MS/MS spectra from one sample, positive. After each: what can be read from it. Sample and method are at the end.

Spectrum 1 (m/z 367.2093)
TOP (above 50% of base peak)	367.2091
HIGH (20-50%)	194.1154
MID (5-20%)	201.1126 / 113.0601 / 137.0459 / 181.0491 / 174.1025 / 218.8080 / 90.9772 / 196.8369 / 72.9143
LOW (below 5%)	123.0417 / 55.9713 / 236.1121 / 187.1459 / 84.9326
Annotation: Tentative composition C18H32NaO6+. A better scan would help confirm this. Retention time: 3.1 min.
Peaks:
  367.2091 precursor
  201.1126 C10H17O4+
  181.0491 C9H9O4+
  123.0417 C5H8NaO2+
  113.0601 C6H9O2+

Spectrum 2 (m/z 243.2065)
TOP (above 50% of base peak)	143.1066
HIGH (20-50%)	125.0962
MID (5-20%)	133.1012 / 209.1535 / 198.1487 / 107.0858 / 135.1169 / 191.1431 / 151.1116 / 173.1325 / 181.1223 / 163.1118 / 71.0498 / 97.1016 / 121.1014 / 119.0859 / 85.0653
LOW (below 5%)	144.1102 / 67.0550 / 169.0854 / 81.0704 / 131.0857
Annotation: Tentative composition C13H27N2O2+. This spectrum alone may not be enough to confirm it. Retention time: 3.3 min.
Peaks:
  198.1487 C11H20NO2+
  151.1116 C10H15O+
  143.1066 C8H15O2+
  135.1169 C10H15+
  133.1012 C10H13+
  125.0962 C8H13O+
  121.1014 C9H13+
  119.0859 C9H11+
  107.0858 C8H11+
  97.1016 C7H13+
  85.0653 C5H9O+
  71.0498 C4H7O+
  67.0550 C5H7+

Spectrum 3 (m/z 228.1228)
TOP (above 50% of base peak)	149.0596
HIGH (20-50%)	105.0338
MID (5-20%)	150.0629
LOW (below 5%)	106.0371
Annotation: Likely 2-(2-Hydroxyethoxy)ethyl benzoate, O=C(OCCOCCO)c1ccccc1 (C11H14O4, [M+NH4]+). Retention time: 3.2 min.
Peaks:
  149.0596 C9H9O2+ (piece *CCOC(=O)c1ccccc1)
  105.0338 C7H5O+ benzoyl
Chance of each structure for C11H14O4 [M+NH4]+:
  2-(2-Hydroxyethoxy)ethyl benzoate, O=C(OCCOCCO)c1ccccc1: 82%
  something else: 18%

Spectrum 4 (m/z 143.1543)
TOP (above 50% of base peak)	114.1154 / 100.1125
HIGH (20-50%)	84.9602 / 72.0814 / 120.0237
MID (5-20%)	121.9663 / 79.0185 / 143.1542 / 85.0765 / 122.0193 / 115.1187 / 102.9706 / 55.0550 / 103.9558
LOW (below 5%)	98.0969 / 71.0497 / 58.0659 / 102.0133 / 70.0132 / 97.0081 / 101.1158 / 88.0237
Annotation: Ion C8H19N2+, likely [M+H]+ of C8H18N2; structure open. Retention time: 3.3 min.
Peaks:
  143.1542 precursor
  100.1125 C6H14N+
  98.0969 C6H12N+
  85.0765 C4H9N2+
  72.0814 C4H10N+
  58.0659 C3H8N+
  55.0550 C4H7+

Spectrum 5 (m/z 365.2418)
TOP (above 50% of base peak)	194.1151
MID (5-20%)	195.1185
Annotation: Tentative composition C18H34N2NaO4+. Retention time: 3.3 min.
Peaks:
  194.1151 C9H17NNaO2+

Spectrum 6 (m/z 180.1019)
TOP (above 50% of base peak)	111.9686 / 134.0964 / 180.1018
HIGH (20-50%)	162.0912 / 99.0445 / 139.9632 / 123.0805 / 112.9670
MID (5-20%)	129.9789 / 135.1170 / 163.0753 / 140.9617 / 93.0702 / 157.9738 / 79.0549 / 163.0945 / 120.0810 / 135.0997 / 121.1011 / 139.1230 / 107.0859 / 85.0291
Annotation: Ion C10H14NO2+, likely [M+H]+ of C10H13NO2; structure open. Retention time: 3.3 min.
Peaks:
  180.1018 precursor
  163.0753 C10H11O2+
  162.0912 C10H12NO+
  134.0964 C9H12N+
  123.0805 C8H11O+
  121.1011 C9H13+
  120.0810 C8H10N+
  107.0859 C8H11+
  99.0445 C5H7O2+
  93.0702 C7H9+
  85.0291 C4H5O2+
  79.0549 C6H7+

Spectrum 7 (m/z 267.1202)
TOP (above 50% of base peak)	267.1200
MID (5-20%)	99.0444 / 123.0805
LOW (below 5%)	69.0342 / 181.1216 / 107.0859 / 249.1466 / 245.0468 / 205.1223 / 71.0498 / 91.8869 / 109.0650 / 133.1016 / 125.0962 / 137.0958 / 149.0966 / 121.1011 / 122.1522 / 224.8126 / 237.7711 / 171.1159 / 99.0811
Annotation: Ion C12H20NaO5+, likely [M+Na]+ of C12H20O5; structure open. A better scan would help confirm this. Retention time: 3.1 min.
Peaks:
  267.1200 precursor
  181.1216 C11H17O2+
  149.0966 C10H13O+
  137.0958 C9H13O+
  133.1016 C10H13+
  125.0962 C8H13O+
  123.0805 C8H11O+
  121.1011 C9H13+
  109.0650 C7H9O+
  107.0859 C8H11+
  99.0811 C6H11O+
  99.0444 C5H7O2+
  71.0498 C4H7O+
  69.0342 C4H5O+

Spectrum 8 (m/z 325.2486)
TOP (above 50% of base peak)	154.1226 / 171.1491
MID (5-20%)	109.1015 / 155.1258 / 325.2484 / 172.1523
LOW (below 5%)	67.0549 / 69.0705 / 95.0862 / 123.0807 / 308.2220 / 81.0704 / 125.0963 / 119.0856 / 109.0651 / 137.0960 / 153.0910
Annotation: Ion C18H33N2O3+, likely [M+H]+ of C18H32N2O3; structure open. Retention time: 3.3 min.
Peaks:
  325.2484 precursor
  171.1491 C9H19N2O+
  154.1226 C9H16NO+
  109.1015 C8H13+
  67.0549 C5H7+

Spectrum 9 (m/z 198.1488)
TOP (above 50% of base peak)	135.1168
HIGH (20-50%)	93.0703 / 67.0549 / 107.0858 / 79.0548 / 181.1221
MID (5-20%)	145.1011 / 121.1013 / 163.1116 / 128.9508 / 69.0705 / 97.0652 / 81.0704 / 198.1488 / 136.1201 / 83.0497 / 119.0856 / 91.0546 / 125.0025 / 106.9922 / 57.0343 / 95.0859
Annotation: Tentative composition C11H20NO2+. Retention time: 3.2 min.
Peaks:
  198.1488 precursor
  181.1221 C11H17O2+
  163.1116 C11H15O+
  145.1011 C11H13+
  135.1168 C10H15+
  121.1013 C9H13+
  119.0856 C9H11+
  107.0858 C8H11+
  97.0652 C6H9O+
  95.0859 C7H11+
  93.0703 C7H9+
  91.0546 C7H7+
  83.0497 C5H7O+
  81.0704 C6H9+
  79.0548 C6H7+
  69.0705 C5H9+
  67.0549 C5H7+
  57.0343 C3H5O+

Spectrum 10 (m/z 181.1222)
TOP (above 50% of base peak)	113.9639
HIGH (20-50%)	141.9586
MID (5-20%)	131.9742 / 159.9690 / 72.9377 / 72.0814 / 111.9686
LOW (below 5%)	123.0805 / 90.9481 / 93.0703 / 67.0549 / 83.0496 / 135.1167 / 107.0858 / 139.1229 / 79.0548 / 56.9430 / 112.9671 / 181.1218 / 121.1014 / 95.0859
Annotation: Tentative composition C11H17O2+. Another ion of the same compound would help confirm this. Much of the strong signal is not assigned to this ion. Retention time: 3.2 min.

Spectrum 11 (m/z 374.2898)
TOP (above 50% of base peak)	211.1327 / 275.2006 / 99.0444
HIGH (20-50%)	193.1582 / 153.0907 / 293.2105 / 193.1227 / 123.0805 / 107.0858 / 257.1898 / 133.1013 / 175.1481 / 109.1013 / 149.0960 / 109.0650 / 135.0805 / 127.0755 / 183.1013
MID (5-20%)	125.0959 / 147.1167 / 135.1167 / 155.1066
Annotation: Ion C20H40NO5+, likely [M+NH4]+ of C20H36O5; structure open. Retention time: 3.2 min.
Peaks:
  293.2105 C18H29O3+
  275.2006 C18H27O2+
  257.1898 C18H25O+
  193.1582 C13H21O+
  193.1227 C12H17O2+
  183.1013 C10H15O3+
  175.1481 C13H19+
  155.1066 C9H15O2+
  153.0907 C9H13O2+
  149.0960 C10H13O+
  147.1167 C11H15+
  135.1167 C10H15+
  135.0805 C9H11O+
  133.1013 C10H13+
  127.0755 C7H11O2+
  125.0959 C8H13O+
  123.0805 C8H11O+
  109.1013 C8H13+
  109.0650 C7H9O+
  107.0858 C8H11+
  99.0444 C5H7O2+

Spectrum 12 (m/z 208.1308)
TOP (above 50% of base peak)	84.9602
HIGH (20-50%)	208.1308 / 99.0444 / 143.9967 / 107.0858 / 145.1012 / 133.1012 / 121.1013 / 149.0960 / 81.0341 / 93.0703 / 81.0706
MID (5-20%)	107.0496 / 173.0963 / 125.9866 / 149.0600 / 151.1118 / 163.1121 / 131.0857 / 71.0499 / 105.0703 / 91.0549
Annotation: Composition C10H19NNaO2+; not identified further. Another ion of the same compound would help confirm this. Retention time: 3.1 min.
Peaks:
  208.1308 precursor
  151.1118 C10H15O+
  149.0960 C10H13O+
  133.1012 C10H13+
  131.0857 C10H11+
  121.1013 C9H13+
  107.0858 C8H11+
  107.0496 C7H7O+
  105.0703 C8H9+
  99.0444 C5H7O2+
  93.0703 C7H9+
  91.0549 C7H7+
  81.0706 C6H9+
  81.0341 C5H5O+
  71.0499 C4H7O+

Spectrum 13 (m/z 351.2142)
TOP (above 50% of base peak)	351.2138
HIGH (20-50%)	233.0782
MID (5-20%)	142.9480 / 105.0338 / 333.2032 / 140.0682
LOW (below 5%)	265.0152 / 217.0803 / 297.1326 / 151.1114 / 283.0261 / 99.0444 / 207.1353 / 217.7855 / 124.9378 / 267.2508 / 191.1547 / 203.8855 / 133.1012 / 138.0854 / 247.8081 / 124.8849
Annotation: Tentative composition C18H32NaO5+. Retention time: 3.2 min.

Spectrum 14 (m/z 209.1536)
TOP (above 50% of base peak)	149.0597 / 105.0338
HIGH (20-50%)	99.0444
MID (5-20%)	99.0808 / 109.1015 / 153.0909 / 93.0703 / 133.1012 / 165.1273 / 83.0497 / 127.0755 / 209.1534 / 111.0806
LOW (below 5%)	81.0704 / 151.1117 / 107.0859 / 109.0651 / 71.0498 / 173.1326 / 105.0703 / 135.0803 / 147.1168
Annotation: Ion C13H21O2+, likely [M+H]+ of C13H20O2; structure open. Retention time: 3.3 min.
Peaks:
  209.1534 precursor
  165.1273 C11H17O+
  153.0909 C9H13O2+
  151.1117 C10H15O+
  133.1012 C10H13+
  127.0755 C7H11O2+
  111.0806 C7H11O+
  109.1015 C8H13+
  109.0651 C7H9O+
  107.0859 C8H11+
  105.0338 C7H5O+
  99.0808 C6H11O+
  99.0444 C5H7O2+
  93.0703 C7H9+
  83.0497 C5H7O+
  81.0704 C6H9+
  71.0498 C4H7O+

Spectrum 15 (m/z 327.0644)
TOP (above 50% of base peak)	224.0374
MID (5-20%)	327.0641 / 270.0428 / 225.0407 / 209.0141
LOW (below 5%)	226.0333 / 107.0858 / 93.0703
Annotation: Ion C13H15N2O6S+, likely [M+H]+ of C13H14N2O6S; structure open. A better scan would help confirm this. Retention time: 3.1 min.
Peaks:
  327.0641 precursor
  270.0428 C11H12NO5S+
  224.0374 C10H10NO3S+

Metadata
Organism: Homo sapiens
Acquired on: Q Exactive
Study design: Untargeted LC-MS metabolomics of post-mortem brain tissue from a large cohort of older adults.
Sample: material: brain tissue
Title: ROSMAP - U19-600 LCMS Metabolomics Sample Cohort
Tags: brain
